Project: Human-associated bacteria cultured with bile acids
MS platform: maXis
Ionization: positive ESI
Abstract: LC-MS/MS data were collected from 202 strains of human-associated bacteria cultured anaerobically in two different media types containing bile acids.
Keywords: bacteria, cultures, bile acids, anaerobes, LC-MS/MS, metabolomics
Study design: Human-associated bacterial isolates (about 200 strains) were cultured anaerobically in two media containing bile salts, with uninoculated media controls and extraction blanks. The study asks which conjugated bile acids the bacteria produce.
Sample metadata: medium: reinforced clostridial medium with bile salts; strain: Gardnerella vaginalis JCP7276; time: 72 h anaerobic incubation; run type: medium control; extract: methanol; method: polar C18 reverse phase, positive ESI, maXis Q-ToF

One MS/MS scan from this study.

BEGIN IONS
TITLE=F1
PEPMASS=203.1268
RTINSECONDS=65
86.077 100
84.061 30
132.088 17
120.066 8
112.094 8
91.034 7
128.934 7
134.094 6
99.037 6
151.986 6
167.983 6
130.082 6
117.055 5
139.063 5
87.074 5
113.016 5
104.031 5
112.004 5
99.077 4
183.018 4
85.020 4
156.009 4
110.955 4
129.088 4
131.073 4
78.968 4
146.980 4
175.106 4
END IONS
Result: By mass alone: 117.055 C5H9O3+.
